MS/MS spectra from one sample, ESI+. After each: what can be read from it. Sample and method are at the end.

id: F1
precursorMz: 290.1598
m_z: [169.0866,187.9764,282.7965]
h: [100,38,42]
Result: Likely formula C13H20O6 ([M+NH4]+, ion C13H24NO6+). A better scan would help confirm this. The spectrum may be mixed. Observed at 17.5 min. Collision energy 30.
Peaks:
m/z 169.0866 C9H13O3+ (loss of C4H11NO3)

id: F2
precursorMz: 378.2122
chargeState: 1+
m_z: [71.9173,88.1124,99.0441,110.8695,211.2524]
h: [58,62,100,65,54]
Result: Ion formula probably C17H32NO8+. Some main peaks are unassigned, so the spectrum may be mixed. Observed at 17.5 min. Collision energy 30.

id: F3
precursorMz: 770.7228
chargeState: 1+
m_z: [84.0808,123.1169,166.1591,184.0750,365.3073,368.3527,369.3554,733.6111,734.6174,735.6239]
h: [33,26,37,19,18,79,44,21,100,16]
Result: Fragments with one fitting formula: 166.1591 C11H20N+, 123.1169 C9H15+, 84.0808 C5H10N+. Commonly read as 84.0808 (lysine or pipecolate immonium), though other structures fit. No confident formula. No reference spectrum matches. Observed at 17.5 min. Collision energy 30.

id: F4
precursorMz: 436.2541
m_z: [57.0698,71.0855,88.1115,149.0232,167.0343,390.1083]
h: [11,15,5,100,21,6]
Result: Fragments with one fitting formula: 88.1115 C5H14N+, 71.0855 C5H11+, 57.0698 C4H9+. No confident formula. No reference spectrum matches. The spectrum may be mixed. Observed at 17.5 min. Collision energy 30.

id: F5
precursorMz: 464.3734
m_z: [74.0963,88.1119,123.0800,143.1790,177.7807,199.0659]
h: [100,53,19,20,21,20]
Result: Ion formula probably C28H50NO4+. The spectrum may be mixed. Observed at 17.5 min. Collision energy 30.
Peaks:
m/z 143.1790 C10H23+
m/z 123.0800 C8H11O+
m/z 88.1119 C5H14N+
m/z 74.0963 C4H12N+

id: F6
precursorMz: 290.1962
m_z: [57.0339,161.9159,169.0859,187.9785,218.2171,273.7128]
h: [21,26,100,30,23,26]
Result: Ion formula probably C14H28NO5+. A better scan would help confirm this. Some main peaks are unassigned, so the spectrum may be mixed. The spectrum may be mixed. Observed at 17.5 min. Collision energy 30.

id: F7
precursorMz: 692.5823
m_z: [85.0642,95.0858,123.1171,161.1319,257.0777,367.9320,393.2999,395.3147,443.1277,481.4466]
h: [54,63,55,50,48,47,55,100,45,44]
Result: Ion formula probably C42H78NO6+. Observed at 17.5 min. Collision energy 30.
Peaks:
m/z 395.3147 C24H43O4+
m/z 393.2999 C24H41O4+
m/z 161.1319 C12H17+
m/z 123.1171 C9H15+
m/z 95.0858 C7H11+
m/z 85.0642 C5H9O+

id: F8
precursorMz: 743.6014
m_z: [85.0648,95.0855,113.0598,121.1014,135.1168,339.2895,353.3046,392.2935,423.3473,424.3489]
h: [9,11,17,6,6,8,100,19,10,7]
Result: Ion formula probably C46H80NO6+. The spectrum may be mixed. Observed at 17.5 min. Collision energy 30.

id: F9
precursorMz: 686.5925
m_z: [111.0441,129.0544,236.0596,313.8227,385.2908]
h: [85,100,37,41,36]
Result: Likely formula C40H76O7 ([M+NH4]+, ion C40H80NO7+). A better scan would help confirm this. Observed at 17.6 min. Collision energy 30.
Peaks:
m/z 129.0544 C6H9O3+
m/z 111.0441 C6H7O2+
Chance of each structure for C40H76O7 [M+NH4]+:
CCCCCCCCCCCCCCCCCC(=O)OCC(OC(=O)CCCCCCCCCCCCCCC)C1OCC(O)C1O (in silico), p=0.04
CCCCCCCCCCCCCCCCCC(=O)OC(COC(=O)CCCCCCCCCCCCCCC)C1OCC(O)C1O (in silico), p=0.04
CCCCCCCCCCCCCCCCCC(=O)OCC(O)C1OCC(OC(=O)CCCCCCCCCCCCCCC)C1O, p=0.04
not listed, p=0.88

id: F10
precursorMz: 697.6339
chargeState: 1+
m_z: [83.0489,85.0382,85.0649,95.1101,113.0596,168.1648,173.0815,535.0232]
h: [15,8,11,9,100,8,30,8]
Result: Fragments with one fitting formula: 173.0815 C9H9N4+, 113.0596 C6H9O2+, 85.0649 C5H9O+, 83.0489 C5H7O+. No confident formula. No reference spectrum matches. Observed at 17.6 min. Collision energy 30.

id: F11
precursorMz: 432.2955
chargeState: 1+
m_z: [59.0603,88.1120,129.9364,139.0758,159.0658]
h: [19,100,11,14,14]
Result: Ion formula probably C22H42NO7+. A better scan would help confirm this. The spectrum may be mixed. Observed at 17.6 min. Collision energy 30.
Peaks:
m/z 159.0658 C7H11O4+
m/z 139.0758 C8H11O2+
m/z 88.1120 C5H14N+

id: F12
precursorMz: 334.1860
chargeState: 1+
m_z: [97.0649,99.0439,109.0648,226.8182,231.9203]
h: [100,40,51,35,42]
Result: Ion formula probably C15H28NO7+. A better scan would help confirm this. Observed at 17.5 min. Collision energy 30.
Peaks:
m/z 109.0648 C7H9O+
m/z 99.0439 C5H7O2+
m/z 97.0649 C6H9O+

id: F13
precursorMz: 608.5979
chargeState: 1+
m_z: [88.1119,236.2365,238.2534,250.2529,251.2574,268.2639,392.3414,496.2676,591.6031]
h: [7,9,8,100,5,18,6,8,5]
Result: Likely formula C39H77NO3 ([M+H]+, ion C39H78NO3+). Observed at 17.6 min. Collision energy 30.
Peaks:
m/z 268.2639 C17H34NO+
m/z 250.2529 C17H32N+
m/z 238.2534 C16H32N+
m/z 236.2365 C16H30N+
m/z 88.1119 C5H14N+

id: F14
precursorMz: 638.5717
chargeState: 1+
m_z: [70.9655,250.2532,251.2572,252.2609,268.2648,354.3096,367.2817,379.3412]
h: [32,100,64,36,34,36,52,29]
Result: Ion formula probably C39H76NO5+. Observed at 17.5 min. Collision energy 30.

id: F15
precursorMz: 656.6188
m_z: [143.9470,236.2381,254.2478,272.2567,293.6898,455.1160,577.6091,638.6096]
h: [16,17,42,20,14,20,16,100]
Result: Ion formula probably C40H82NO5+. Observed at 17.5 min. Collision energy 30.

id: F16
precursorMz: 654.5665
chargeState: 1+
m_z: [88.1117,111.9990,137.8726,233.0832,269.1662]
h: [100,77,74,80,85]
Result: Composition C39H76NO6+; not identified further. A better scan would help confirm this. Observed at 17.6 min. Collision energy 30.

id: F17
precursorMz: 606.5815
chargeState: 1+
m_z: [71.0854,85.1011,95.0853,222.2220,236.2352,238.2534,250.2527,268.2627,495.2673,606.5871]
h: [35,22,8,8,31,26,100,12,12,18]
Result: Tentatively the lipid Cer 39:2;O2 (C39H75NO3, [M+H]+). Observed at 17.5 min. Collision energy 30.
Peaks:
m/z 606.5871 precursor
m/z 268.2627 C17H34NO+
m/z 250.2527 C17H32N+
m/z 238.2534 C16H32N+
m/z 222.2220 C15H28N+
m/z 95.0853 C7H11+
m/z 85.1011 C6H13+
m/z 71.0854 C5H11+

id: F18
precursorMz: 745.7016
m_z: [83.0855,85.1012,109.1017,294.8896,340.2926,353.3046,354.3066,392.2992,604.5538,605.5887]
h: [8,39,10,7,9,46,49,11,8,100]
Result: Fragments with one fitting formula: 85.1012 C6H13+, 83.0855 C6H11+. No confident formula. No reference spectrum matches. The spectrum may be mixed. Observed at 17.5 min. Collision energy 30.

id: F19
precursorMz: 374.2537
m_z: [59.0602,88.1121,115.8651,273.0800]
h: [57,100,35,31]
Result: Ion formula probably C19H36NO6+. A better scan would help confirm this. Some main peaks are unassigned, so the spectrum may be mixed. The spectrum may be mixed. Observed at 17.5 min. Collision energy 30.

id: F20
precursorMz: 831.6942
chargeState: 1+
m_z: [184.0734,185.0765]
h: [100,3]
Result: Likely formula C47H95N2O7P ([M+H]+, ion C47H96N2O7P+). Observed at 17.6 min. Collision energy 30.
Peaks:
m/z 184.0734 C5H15NO4P+

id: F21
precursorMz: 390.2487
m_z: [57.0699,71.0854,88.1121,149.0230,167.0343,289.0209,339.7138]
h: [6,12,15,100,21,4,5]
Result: Fragments with one fitting formula: 88.1121 C5H14N+, 71.0854 C5H11+, 57.0699 C4H9+. No confident formula. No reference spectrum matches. Observed at 17.5 min. Collision energy 30.

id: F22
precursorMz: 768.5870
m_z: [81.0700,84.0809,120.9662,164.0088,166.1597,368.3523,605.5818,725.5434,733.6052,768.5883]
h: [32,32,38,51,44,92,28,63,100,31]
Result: Ion formula probably C42H84NNaO7P+. Likely class: Glycerophospholipids. A better scan would help confirm this. Observed at 17.5 min. Collision energy 30.
Peaks:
m/z 768.5883 precursor
m/z 725.5434 C40H79NaO7P+ (loss of C2H5N)
m/z 605.5818 C38H78NaO3+ (loss of C4H6NO4P)
m/z 368.3523 C23H46NO2+
m/z 166.1597 C11H20N+
m/z 164.0088 C2H8NNaO4P+
m/z 84.0809 C5H10N+
m/z 81.0700 C6H9+

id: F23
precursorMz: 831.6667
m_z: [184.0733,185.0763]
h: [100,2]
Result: [M+H]+ of PC 39:1, C47H92NO8P. The selected precursor is its M+1 isotope peak. The spectrum may be mixed. Observed at 17.5 min. Collision energy 30.

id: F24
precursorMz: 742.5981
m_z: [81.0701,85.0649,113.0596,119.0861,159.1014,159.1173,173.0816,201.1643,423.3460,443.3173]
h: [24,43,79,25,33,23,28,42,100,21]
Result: Ion formula probably C46H80NO6+. The spectrum may be mixed. Observed at 17.5 min. Collision energy 30.
Peaks:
m/z 423.3460 C26H47O4+
m/z 201.1643 C15H21+
m/z 159.1173 C12H15+
m/z 159.1014 C8H15O3+
m/z 119.0861 C9H11+
m/z 113.0596 C6H9O2+
m/z 85.0649 C5H9O+
m/z 81.0701 C6H9+

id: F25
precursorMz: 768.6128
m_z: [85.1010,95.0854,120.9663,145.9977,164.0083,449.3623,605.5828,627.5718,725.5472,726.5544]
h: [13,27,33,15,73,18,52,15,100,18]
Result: Fragments with one fitting formula: 95.0854 C7H11+, 85.1010 C6H13+. No confident formula. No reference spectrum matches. The spectrum may be mixed. Observed at 17.5 min. Collision energy 30.

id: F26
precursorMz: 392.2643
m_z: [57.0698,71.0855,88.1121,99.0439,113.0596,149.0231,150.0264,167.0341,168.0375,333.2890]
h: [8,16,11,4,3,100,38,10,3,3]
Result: Ion formula probably C19H38NO7+. This ion alone may not settle the call. The spectrum may be mixed. Observed at 17.6 min. Collision energy 30.
Peaks:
m/z 167.0341 C8H7O4+
m/z 149.0231 C8H5O3+
m/z 88.1121 C5H14N+
m/z 71.0855 C5H11+
m/z 57.0698 C4H9+

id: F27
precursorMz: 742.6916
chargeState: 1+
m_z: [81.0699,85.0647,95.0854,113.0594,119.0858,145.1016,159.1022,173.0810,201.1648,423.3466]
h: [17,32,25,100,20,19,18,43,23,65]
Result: Candidate ion formulas, none certain: C45H92NO6+, score 0.58. Assuming C45H92NO6+: fragments: 173.0810 C8H13O4+, 159.1022 C8H15O3+, 145.1016 C11H13+, 119.0858 C9H11+, 113.0594 C6H9O2+, 95.0854 C7H11+, 85.0647 C5H9O+, 81.0699 C6H9+. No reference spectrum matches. Observed at 17.5 min. Collision energy 30.

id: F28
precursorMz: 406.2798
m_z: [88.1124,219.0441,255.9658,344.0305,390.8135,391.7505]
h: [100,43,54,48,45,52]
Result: Ion formula probably C20H40NO7+. A better scan would help confirm this. Some main peaks are unassigned, so the spectrum may be mixed. The spectrum may be mixed. Observed at 17.5 min. Collision energy 30.

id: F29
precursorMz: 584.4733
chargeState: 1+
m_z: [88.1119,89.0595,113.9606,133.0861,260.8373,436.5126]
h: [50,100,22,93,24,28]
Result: Ion formula probably C30H66NO9+. Observed at 17.5 min. Collision energy 30.
Peaks:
m/z 133.0861 C6H13O3+
m/z 89.0595 C4H9O2+

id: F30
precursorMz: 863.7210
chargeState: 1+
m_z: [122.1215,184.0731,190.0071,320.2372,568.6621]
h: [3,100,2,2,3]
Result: Likely formula C48H96NO8P ([M+NH4]+, ion C48H100N2O8P+). Likely class: Glycerophospholipids. Observed at 17.5 min. Collision energy 30.
Peaks:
m/z 184.0731 C5H15NO4P+

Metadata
Organism or sample type: Caenorhabditis elegans
MS platform: Thermo Orbitrap ID-X Tribrid
Sample metadata: genotype: wild type; method: positive mode lipidomics, C18; material: whole worms (day 1 adults); medium: NGM plates with OP50, 51 mM NaCl; time: day 1 adult; chromatography: Reversed phase; Thermo Accucore Vanquish C18+ UHPLC (100 x 2.1mm, 1.5um)
Title: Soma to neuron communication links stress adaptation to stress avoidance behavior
